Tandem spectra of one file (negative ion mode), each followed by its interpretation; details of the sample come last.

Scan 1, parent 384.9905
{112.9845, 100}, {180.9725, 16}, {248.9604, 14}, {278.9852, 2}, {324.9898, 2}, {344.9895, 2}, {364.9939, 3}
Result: Reads as inorganic or metal-containing ion. The spectrum may be mixed. Observed at 414 s. Collision energy 40.

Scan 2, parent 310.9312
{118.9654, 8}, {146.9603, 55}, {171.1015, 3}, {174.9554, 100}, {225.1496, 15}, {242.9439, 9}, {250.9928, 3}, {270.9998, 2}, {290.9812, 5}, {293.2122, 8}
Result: Reads as inorganic or metal-containing ion. The spectrum may be mixed. Observed at 414 s. Collision energy 40.

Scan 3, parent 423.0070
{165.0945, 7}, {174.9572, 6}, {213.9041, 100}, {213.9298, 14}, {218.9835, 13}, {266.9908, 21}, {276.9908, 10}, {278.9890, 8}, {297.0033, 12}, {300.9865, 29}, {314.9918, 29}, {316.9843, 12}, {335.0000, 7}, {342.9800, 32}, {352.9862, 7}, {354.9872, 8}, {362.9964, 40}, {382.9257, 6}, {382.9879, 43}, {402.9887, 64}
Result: Reads as inorganic or metal-containing ion. This scan alone may not settle the call. The spectrum may be mixed. Observed at 414 s. Collision energy 40.

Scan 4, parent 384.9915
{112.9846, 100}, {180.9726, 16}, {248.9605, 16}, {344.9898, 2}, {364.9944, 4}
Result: Reads as inorganic or metal-containing ion. The spectrum may be mixed. Observed at 414 s. Collision energy 40.

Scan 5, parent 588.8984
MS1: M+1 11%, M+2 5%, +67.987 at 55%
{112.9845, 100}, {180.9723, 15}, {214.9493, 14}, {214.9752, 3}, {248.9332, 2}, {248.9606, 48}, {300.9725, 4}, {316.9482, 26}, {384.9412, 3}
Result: Reads as inorganic or metal-containing ion. Observed at 415 s. Collision energy 40.

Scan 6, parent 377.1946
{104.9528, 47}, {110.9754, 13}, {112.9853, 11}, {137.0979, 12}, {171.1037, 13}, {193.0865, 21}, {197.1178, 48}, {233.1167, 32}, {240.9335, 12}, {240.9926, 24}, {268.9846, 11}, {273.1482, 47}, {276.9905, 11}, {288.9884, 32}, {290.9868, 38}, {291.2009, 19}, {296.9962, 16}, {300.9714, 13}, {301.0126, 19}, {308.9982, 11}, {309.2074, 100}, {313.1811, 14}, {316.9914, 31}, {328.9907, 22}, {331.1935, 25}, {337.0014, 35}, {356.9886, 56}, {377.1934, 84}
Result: The ion is C19H30NaO6-. This ion alone may not settle the call. The spectrum may be mixed. Observed at 415 s. Collision energy 40.

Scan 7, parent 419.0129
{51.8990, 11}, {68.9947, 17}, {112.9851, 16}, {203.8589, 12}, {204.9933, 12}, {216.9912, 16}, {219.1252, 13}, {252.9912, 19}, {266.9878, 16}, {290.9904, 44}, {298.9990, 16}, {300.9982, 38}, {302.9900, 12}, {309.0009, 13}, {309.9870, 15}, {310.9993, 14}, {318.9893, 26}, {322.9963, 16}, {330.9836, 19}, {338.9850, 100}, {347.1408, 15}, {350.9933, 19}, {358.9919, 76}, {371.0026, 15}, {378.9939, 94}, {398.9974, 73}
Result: Fragment formulas: 338.9850 C9H6F7N2S2-, 309.0009 C12H9F4OS2-, 290.9904 C12H7F4S2-, 266.9878 C13H3F4S-, 252.9912 C7H4F7S-, 68.9947 CF3-. Best ion formula, uncertain: C14H10F7N2OS2-. The spectrum may be mixed. Observed at 415 s. Collision energy 40.

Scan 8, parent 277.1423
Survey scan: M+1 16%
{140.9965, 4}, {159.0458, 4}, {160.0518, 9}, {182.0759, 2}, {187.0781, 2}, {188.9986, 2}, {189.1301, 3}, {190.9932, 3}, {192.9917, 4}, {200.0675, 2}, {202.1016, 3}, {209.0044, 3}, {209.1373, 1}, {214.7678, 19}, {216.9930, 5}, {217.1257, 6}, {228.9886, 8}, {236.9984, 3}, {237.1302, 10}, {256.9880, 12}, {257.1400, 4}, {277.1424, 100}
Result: Best ion formula, uncertain: C16H21O4-. Observed at 416 s. Collision energy 40.

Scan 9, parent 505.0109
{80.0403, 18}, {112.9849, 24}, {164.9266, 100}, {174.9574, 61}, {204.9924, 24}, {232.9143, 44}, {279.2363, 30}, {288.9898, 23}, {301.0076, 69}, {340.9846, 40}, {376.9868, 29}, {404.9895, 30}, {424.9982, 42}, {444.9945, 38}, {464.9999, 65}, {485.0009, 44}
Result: Reads as inorganic or metal-containing ion. This scan alone may not settle the call. The spectrum may be mixed. Observed at 416 s. Collision energy 40.

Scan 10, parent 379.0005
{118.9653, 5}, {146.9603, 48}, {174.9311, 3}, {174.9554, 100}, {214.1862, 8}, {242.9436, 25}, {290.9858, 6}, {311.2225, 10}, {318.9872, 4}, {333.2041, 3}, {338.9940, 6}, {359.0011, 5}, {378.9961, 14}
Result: Reads as inorganic or metal-containing ion. The spectrum may be mixed. Observed at 417 s. Collision energy 40.

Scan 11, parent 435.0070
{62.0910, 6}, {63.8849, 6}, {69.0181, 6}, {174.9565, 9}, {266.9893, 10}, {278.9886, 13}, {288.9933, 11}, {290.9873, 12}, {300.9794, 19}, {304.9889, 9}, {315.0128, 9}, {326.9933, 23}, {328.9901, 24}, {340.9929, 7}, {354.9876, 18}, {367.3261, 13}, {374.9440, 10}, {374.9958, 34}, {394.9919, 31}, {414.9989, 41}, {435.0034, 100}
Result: Neutral losses: HF to 414.9989. Best ion formula, uncertain: C14H10F7N2O2S2-. This scan alone may not settle the call. The spectrum may be mixed. Observed at 417 s. Collision energy 40.

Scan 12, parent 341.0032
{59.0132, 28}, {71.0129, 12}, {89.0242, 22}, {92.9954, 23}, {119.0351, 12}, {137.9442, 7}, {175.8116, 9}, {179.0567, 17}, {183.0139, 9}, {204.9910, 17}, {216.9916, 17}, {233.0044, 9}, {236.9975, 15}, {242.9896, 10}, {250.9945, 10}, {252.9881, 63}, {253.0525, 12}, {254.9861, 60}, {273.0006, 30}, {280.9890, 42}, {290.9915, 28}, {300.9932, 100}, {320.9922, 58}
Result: No annotation. The spectrum may be mixed. Observed at 417 s. Collision energy 40.

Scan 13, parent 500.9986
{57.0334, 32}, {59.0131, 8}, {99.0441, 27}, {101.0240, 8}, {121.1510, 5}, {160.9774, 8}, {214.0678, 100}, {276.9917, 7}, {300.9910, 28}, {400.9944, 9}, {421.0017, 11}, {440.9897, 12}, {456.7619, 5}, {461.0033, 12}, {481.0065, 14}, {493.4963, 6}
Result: No confident match or formula. The spectrum may be mixed. Observed at 417 s. Collision energy 40.

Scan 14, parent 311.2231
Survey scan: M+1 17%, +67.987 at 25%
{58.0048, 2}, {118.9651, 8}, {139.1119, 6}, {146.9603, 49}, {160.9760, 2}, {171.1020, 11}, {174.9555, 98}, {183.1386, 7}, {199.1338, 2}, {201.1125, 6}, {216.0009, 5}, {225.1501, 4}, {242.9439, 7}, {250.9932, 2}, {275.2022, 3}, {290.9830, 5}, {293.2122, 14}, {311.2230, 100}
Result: No confident match or formula. Observed at 418 s. Collision energy 40.

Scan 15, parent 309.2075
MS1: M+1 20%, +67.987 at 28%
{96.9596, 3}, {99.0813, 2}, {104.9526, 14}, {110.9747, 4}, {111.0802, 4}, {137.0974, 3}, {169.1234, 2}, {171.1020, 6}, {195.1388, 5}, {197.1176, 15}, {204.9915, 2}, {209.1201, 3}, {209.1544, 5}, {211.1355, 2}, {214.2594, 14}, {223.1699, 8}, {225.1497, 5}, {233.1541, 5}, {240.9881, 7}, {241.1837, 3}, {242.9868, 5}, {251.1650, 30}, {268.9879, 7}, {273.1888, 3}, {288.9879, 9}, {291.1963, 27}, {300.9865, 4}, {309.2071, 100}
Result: No annotation. Observed at 418 s. Collision energy 40.

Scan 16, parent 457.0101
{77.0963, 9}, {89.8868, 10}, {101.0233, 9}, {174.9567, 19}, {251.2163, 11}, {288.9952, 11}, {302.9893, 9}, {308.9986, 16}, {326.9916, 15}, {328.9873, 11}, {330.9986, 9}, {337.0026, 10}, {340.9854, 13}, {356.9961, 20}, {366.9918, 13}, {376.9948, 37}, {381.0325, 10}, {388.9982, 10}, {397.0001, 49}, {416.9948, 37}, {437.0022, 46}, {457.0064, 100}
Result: Neutral losses: HF to 437.0022. The spectrum may be mixed. Observed at 418 s. Collision energy 40.

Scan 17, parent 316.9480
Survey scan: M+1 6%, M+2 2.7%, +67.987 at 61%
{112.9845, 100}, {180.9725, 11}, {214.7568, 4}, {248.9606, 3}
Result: Likely salt cluster ion: C5HO6F6Na2-. Observed at 418 s. Collision energy 40.

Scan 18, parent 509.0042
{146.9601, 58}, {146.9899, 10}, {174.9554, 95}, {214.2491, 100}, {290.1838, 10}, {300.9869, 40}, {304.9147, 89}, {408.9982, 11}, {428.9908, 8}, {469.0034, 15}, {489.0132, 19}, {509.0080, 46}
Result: Reads as inorganic or metal-containing ion. The spectrum may be mixed. Observed at 419 s. Collision energy 40.

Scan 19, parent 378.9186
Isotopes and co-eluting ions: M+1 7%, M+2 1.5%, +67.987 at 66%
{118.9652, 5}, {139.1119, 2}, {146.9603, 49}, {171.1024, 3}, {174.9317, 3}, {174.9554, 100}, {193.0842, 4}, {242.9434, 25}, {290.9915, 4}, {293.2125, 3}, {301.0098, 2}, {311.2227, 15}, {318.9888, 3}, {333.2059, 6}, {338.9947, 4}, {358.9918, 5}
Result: Reads as inorganic or metal-containing ion. Observed at 419 s. Collision energy 40.

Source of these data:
Organism or sample type: Triticum aestivum
Acquired on: Thermo Q Exactive HF-X Orbitrap
Study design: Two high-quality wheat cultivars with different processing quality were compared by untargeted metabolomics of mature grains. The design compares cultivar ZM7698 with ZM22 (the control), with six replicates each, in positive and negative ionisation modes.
Strain: Zhengmai 7698
Extract: 80% methanol
Material: grain
Method: negative polarity, C18
Sample: cultivar: ZM7698
Study: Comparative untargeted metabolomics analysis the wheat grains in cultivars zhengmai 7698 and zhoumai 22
